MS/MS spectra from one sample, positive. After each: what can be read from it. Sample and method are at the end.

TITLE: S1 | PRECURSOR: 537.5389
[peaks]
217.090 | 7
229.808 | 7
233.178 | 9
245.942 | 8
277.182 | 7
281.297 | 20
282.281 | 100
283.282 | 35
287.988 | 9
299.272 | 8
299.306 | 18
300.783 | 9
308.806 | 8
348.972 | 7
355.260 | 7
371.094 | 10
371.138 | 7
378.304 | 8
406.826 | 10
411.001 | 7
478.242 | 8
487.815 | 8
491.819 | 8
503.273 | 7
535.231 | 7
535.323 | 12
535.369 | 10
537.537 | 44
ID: Best ion formula, uncertain: C34H69N2O2+. A better scan would help confirm this. Retention time: 625 s.

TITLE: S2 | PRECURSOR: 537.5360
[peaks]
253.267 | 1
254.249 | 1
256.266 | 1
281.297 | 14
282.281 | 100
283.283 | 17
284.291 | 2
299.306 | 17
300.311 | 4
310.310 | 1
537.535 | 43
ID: Ion formula C34H69N2O2+; adduct and structure open. A better scan would help confirm this. Retention time: 628 s.

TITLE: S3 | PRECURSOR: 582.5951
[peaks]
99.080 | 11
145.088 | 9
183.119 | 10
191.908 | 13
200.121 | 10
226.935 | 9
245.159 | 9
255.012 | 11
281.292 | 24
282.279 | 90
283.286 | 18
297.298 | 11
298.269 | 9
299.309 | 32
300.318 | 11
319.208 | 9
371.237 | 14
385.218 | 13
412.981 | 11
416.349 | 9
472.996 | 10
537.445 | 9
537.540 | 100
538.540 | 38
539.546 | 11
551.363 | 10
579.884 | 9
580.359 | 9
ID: Best ion formula, uncertain: C36H76N3O2+. A better scan would help confirm this. Retention time: 628 s.

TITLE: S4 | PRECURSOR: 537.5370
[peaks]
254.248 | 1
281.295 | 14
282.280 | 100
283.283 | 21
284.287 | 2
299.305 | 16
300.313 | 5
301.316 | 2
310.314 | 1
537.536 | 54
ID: [M+H]+ of C34H68N2O2; a weak lead is N-[2-(hexadecanoylamino)ethyl]hexadecanamide, CCCCCCCCCCCCCCCC(=O)NCCNC(=O)CCCCCCCCCCCCCCC or something close to it. Class: Fatty Acyls. Retention time: 627 s.
Ranked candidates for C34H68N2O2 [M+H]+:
- N-[2-(hexadecanoylamino)ethyl]hexadecanamide, CCCCCCCCCCCCCCCC(=O)NCCNC(=O)CCCCCCCCCCCCCCC 0.68
- not listed 0.32

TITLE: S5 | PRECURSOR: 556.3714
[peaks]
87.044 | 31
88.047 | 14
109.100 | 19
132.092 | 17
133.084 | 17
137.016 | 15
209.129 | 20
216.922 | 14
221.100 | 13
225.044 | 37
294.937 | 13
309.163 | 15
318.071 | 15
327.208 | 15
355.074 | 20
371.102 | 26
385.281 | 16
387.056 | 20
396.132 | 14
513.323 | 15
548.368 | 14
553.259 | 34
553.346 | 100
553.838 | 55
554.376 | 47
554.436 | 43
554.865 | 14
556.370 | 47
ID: By mass alone: 109.100 C8H13+, 87.044 C4H7O2+. Retention time: 614 s.

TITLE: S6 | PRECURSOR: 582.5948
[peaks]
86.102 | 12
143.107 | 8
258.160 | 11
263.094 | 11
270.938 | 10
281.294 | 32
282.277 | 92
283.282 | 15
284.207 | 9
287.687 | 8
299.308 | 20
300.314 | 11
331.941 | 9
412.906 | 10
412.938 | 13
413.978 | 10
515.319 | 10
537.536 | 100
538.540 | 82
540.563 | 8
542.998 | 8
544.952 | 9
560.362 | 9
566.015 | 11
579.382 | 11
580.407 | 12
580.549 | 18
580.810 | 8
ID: Neutral losses: C2H7N to 537.536. [M+NH4]+ of C36H72N2O2; a weak lead is N-[2-(hexadecanoylamino)ethyl]octadecanamide, CCCCCCCCCCCCCCCCCC(=O)NCCNC(=O)CCCCCCCCCCCCCCC or something close to it. A better scan would help confirm this. Retention time: 629 s.
Ranked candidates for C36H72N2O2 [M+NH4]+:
- N-[2-(hexadecanoylamino)ethyl]octadecanamide, CCCCCCCCCCCCCCCCCC(=O)NCCNC(=O)CCCCCCCCCCCCCCC 0.65
- not listed 0.35

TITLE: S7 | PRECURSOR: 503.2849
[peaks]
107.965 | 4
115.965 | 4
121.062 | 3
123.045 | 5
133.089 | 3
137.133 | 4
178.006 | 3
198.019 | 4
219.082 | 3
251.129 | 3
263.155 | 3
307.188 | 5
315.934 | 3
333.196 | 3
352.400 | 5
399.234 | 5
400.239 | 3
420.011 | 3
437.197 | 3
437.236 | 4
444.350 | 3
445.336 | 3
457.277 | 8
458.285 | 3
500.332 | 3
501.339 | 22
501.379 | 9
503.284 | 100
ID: Neutral losses: CH2O2 to 457.277. By mass alone: 137.133 C10H17+. Retention time: 605 s.

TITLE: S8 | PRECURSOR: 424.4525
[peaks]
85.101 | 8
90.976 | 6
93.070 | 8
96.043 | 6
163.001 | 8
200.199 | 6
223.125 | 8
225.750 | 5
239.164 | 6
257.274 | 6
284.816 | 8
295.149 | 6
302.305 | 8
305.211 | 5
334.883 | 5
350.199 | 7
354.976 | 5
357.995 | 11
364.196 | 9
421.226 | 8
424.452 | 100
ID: Best ion formula, uncertain: C28H58NO+. A better scan would help confirm this. Retention time: 599 s.

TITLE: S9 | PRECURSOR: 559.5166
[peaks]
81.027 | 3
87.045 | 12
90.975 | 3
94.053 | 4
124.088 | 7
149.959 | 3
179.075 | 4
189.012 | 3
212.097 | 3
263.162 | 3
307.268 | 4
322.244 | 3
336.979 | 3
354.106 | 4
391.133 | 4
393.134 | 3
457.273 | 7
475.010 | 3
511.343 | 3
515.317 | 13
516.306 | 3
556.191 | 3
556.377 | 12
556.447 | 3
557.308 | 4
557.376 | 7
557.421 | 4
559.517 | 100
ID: Best ion formula, uncertain: C34H68N2NaO2+. Another ion of the same compound would help confirm this. Retention time: 624 s.

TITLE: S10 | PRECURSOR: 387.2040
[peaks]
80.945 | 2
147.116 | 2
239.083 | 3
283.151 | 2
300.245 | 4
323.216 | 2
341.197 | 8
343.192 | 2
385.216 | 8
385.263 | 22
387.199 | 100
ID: Neutral losses: CH2O2 to 341.197. By mass alone: 147.116 C11H15+. Retention time: 622 s.

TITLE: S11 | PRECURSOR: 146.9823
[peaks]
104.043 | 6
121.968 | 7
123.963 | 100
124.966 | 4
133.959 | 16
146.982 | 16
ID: Likely inorganic or metal-containing ion. Retention time: 591 s.

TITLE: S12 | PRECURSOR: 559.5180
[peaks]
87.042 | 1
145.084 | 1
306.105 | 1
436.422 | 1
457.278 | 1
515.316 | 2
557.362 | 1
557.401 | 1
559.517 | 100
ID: Best ion formula, uncertain: C34H68N2NaO2+. Another ion of the same compound would help confirm this. Retention time: 627 s.

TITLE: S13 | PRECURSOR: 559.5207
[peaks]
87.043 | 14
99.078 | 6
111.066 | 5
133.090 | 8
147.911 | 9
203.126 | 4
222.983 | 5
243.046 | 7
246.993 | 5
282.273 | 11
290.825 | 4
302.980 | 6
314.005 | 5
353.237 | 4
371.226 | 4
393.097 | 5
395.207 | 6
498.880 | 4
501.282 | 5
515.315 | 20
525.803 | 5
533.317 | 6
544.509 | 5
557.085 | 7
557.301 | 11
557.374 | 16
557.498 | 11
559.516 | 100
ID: By mass alone: 111.066 C4H7N4+, 87.043 C4H7O2+. Retention time: 612 s.

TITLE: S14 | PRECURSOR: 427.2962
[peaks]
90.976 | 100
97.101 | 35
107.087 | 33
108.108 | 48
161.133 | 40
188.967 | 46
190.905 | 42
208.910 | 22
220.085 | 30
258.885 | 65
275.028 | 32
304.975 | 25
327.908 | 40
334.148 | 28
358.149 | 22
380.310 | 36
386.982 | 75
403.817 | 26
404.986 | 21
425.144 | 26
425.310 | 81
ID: By mass alone: 161.133 C12H17+, 97.101 C7H13+. Retention time: 603 s.

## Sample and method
Study organism: Homo sapiens
Acquired on: maXis
Study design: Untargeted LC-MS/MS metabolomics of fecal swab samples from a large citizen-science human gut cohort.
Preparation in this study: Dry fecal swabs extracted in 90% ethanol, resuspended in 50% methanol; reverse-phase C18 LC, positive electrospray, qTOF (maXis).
Dataset: AmericanGut3K dataset
